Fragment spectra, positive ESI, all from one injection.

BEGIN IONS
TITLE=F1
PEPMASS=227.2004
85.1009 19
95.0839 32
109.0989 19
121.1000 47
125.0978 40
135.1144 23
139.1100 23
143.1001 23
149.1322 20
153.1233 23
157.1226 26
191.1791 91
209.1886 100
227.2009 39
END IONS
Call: Ion formula C14H27O2+; adduct and structure open. Observed at 401 s.

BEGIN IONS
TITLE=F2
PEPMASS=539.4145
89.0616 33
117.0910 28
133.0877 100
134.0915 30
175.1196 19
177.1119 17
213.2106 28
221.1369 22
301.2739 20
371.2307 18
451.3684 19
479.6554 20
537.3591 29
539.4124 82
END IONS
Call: Best ion formula, uncertain: C28H59O9+. This scan alone may not settle the call. Much of the strong signal is not assigned to this ion. Observed at 408 s.

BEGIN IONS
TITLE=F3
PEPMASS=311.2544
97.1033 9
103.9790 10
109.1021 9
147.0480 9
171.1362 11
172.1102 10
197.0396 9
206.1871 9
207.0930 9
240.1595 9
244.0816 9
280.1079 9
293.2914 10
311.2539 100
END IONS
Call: Ion formula C17H36NaO3+; adduct and structure open. This ion alone may not settle the call. Observed at 433 s.

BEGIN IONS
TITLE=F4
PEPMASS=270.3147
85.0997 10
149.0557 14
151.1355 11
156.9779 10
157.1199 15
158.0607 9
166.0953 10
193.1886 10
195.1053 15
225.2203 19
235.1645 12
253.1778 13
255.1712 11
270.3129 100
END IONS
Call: Best ion formula, uncertain: C18H40N+. Much of the strong signal is not assigned to this ion. Observed at 395 s.

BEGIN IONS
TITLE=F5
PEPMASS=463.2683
87.0436 8 C4H7O2+
265.1357 10
282.1644 8
310.6830 10
314.3342 8
315.1206 8
383.3126 100 C21H44NaO4+ (loss of SO3)
383.3839 9
384.3153 56
385.3328 10
443.3508 8
461.3342 13
461.3593 8
463.2655 27 C21H44NaO7S+ (precursor)
END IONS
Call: C21H44NaO7S+; most likely C21H44O7S as [M+Na]+. No structure assigned. Observed at 446 s.
Candidates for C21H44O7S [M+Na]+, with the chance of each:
- 2-[2-(2-pentadecoxyethoxy)ethoxy]ethyl hydrogen sulfate, CCCCCCCCCCCCCCCOCCOCCOCCOS(=O)(=O)O: 0.38
- something else: 0.62

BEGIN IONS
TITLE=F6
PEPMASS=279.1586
83.0854 10 C6H11+
97.1058 10
99.0766 9
125.0949 8 C8H13O+
127.0747 8 C7H11O2+
135.0827 10
149.0225 100 C8H5O3+
150.0240 32
151.0244 11
155.0337 8 C7H7O4+
167.0404 13
205.0846 48 C12H13O3+ (loss of C4H10O)
263.2384 8
275.1694 10
END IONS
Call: Tentatively Dibutyl phthalate, CCCCOC(=O)c1ccccc1C(=O)OCCCC or a related isomer (C16H22O4, [M+H]+). Observed at 387 s.
Candidates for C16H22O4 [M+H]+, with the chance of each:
- Dibutyl phthalate, CCCCOC(=O)c1ccccc1C(=O)OCCCC: 0.32
- Butyl isobutyl phthalate, CCCCOC(=O)c1ccccc1C(=O)OCC(C)C: 0.04
- something else: 0.64

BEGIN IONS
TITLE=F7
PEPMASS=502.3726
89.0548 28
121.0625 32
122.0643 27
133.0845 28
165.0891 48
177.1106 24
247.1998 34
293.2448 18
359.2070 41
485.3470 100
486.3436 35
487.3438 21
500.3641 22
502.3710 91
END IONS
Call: Best ion formula, uncertain: C27H52NO7+. Observed at 398 s.

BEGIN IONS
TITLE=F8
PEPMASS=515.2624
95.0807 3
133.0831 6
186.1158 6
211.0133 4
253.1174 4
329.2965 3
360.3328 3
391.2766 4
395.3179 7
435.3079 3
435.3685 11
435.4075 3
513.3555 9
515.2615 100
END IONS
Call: Precursor loses SO3 to 435.3079. Observed at 422 s.

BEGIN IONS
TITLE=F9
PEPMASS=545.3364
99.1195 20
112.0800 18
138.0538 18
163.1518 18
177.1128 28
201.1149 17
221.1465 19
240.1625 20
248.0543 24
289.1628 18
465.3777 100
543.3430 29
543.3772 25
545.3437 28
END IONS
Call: Precursor loses SO3 to 465.3777. Observed at 405 s.

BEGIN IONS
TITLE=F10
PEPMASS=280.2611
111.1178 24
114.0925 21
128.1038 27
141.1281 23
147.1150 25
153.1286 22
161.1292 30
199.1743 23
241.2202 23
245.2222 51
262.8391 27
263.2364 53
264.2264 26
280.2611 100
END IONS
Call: Tentatively the lipid FA 18:2 amide (C18H33NO, [M+H]+). Much of the strong signal is not assigned to this ion. Observed at 417 s.

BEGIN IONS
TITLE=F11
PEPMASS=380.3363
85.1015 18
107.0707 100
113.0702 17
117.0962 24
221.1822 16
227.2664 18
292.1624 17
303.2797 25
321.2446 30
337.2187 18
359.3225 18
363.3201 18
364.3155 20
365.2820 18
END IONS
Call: Best ion formula, uncertain: C20H46NO5+. This scan alone may not settle the call. Much of the strong signal is not assigned to this ion. Observed at 412 s.

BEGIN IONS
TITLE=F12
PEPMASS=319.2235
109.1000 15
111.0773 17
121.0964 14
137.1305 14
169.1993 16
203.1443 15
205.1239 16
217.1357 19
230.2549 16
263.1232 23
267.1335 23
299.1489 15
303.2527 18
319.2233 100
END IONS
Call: Ion formula C18H32NaO3+; adduct and structure open. This ion alone may not settle the call. Much of the strong signal is not assigned to this ion. Observed at 399 s.

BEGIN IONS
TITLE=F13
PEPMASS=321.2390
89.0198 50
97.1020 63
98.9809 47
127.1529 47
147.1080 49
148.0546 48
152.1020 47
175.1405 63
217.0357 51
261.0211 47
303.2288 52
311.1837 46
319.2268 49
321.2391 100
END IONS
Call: Ion formula C18H34NaO3+; adduct and structure open. This ion alone may not settle the call. Much of the strong signal is not assigned to this ion. Observed at 413 s.

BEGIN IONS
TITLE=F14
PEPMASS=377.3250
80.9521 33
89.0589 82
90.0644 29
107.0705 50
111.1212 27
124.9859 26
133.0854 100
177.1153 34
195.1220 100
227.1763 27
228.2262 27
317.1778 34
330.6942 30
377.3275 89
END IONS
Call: Best ion formula, uncertain: C21H45O5+. Much of the strong signal is not assigned to this ion. Observed at 432 s.

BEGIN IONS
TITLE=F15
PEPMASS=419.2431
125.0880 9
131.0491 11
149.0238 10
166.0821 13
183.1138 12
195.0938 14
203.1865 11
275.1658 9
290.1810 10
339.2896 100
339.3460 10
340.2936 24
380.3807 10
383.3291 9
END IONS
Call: Best ion formula, uncertain: C19H40NaO6S+. This ion alone may not settle the call. Observed at 437 s.

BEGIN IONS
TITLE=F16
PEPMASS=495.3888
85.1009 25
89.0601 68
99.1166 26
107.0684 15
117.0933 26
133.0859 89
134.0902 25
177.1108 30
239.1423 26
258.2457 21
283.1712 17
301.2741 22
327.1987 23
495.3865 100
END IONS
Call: Best ion formula, uncertain: C26H55O8+. This ion alone may not settle the call. Observed at 408 s.

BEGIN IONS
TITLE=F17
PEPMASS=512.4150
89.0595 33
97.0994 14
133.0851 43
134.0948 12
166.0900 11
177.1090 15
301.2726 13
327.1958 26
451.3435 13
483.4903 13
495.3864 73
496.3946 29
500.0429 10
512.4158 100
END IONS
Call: Best ion formula, uncertain: C26H58NO8+. Observed at 409 s.

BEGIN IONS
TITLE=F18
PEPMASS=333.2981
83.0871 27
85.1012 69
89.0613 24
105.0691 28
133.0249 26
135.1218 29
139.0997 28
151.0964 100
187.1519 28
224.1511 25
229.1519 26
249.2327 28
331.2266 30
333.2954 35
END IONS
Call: Best ion formula, uncertain: C19H41O4+. The call may need more than this one scan. Much of the strong signal is not assigned to this ion. Observed at 392 s.

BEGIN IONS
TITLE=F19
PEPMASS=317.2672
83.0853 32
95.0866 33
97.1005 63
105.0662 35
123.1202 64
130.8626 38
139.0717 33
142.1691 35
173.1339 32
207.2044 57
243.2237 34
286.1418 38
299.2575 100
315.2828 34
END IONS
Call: Ion formula C18H37O4+; adduct and structure open. Much of the strong signal is not assigned to this ion. Observed at 416 s.

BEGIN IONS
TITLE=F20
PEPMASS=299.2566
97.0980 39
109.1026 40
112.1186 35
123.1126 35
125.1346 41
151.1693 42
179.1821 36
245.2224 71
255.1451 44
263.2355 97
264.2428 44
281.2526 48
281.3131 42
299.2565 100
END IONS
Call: Ion formula C18H35O3+; adduct and structure open. Much of the strong signal is not assigned to this ion. Observed at 413 s.

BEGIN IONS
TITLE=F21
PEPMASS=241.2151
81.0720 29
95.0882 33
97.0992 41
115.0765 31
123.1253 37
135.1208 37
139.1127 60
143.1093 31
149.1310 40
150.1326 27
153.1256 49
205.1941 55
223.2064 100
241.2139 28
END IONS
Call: Ion formula C15H29O2+; adduct and structure open. This scan alone may not settle the call. Much of the strong signal is not assigned to this ion. Observed at 422 s.

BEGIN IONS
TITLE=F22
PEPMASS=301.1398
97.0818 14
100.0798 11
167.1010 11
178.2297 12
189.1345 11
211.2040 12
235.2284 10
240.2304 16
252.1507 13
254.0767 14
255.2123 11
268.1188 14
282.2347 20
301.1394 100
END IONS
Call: Ion formula C16H22NaO4+; adduct and structure open. This ion alone may not settle the call. Much of the strong signal is not assigned to this ion. Observed at 388 s.

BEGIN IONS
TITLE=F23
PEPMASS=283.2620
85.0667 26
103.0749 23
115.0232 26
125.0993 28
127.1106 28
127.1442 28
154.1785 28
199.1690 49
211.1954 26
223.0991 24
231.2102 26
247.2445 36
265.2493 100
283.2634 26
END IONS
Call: Ion formula C18H35O2+; adduct and structure open. Much of the strong signal is not assigned to this ion. Observed at 400 s.

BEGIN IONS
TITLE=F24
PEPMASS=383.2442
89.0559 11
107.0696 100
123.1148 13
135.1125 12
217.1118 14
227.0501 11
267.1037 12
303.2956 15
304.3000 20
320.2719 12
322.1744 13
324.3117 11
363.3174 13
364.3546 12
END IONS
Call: Best ion formula, uncertain: C18H39O6S+. This scan alone may not settle the call. Much of the strong signal is not assigned to this ion. Observed at 413 s.

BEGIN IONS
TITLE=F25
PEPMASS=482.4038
89.0589 25
133.0862 22
134.0893 16
139.0740 11 C8H11O2+
177.1110 18
178.1163 12
271.2673 14
283.1705 32
284.1795 15
445.2698 10
465.3773 100 C25H53O7+ (loss of NH3)
466.3798 32
467.3781 14
482.4031 52 C25H56NO7+ (precursor)
END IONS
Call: C25H56NO7+; most likely C25H52O7 as [M+NH4]+. No structure assigned. Likely class: Organooxygen compounds. This scan alone may not settle the call. Observed at 430 s.
Candidates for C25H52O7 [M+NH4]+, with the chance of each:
- CCCCCCCCCCCCCOCCOCCOCCOCCOCCOCCO: 0.27
- CC(C)CCCCCCCCCCOCCOCCOCCOCCOCCOCCO: 0.12
- something else: 0.61

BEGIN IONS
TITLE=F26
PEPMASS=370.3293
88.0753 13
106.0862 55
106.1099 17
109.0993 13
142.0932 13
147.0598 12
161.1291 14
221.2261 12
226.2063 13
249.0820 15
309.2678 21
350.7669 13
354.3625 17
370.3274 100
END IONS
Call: Best ion formula, uncertain: C22H44NO3+. Observed at 419 s.

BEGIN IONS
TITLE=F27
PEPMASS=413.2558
89.0604 19 C4H9O2+
99.1167 8 C7H15+
107.0691 8 C4H11O3+
127.1500 10
133.0842 11
151.0956 64 C6H15O4+
152.1000 6
153.0523 6
298.1796 6
333.2970 100 C19H41O4+ (loss of SO3)
334.3058 26
334.3673 7
341.8517 5
403.1959 5
END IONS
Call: Tentatively 2-[2-(2-tridecoxyethoxy)ethoxy]ethyl hydrogen sulfate, CCCCCCCCCCCCCOCCOCCOCCOS(=O)(=O)O or a related isomer (C19H40O7S, [M+H]+). This scan alone may not settle the call. Observed at 392 s.
Candidates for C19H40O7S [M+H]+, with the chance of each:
- 2-[2-(2-tridecoxyethoxy)ethoxy]ethyl hydrogen sulfate, CCCCCCCCCCCCCOCCOCCOCCOS(=O)(=O)O: 0.65
- something else: 0.35

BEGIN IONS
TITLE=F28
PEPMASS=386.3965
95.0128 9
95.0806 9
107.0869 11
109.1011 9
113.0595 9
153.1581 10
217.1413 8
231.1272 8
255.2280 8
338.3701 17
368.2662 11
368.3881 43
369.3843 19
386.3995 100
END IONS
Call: Best ion formula, uncertain: C24H52NO2+. This scan alone may not settle the call. Observed at 438 s.

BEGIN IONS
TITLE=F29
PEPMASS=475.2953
193.0969 13 C8H18O3P+
251.0460 92 C12H12O4P+
252.0517 15
307.1065 50 C16H20O4P+
308.1115 19
308.1683 15
313.2705 21
363.1697 99 C20H28O4P+
364.1750 13
419.2335 100 C24H36O4P+ (loss of C4H8)
420.2285 14
472.3276 25
473.3519 15
475.2990 89 C28H44O4P+ (precursor)
END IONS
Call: Best ion formula, uncertain: C28H44O4P+. Observed at 447 s.
Candidates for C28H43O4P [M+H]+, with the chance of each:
- CC(C)(C)CC(C)(C)c1ccc(OP(=O)(O)Oc2ccc(C(C)(C)CC(C)(C)C)cc2)cc1: 0.19
- bis(2,4-ditert-butylphenyl) hydrogen phosphate, CC(C)(C)c1ccc(OP(=O)(O)Oc2ccc(C(C)(C)C)cc2C(C)(C)C)c(C(C)(C)C)c1: 0.11
- bis(4-octylphenyl) hydrogen phosphate, CCCCCCCCc1ccc(OP(=O)(O)Oc2ccc(CCCCCCCC)cc2)cc1: 0.05
- something else: 0.65

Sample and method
Species: Homo sapiens
Acquired on: maXis
Sample metadata: method: C18 reverse phase, ESI positive, maXis Impact HD; clinical group: healthy; extract: ethanol-water (1:1); material: skin swab, thumb
Title: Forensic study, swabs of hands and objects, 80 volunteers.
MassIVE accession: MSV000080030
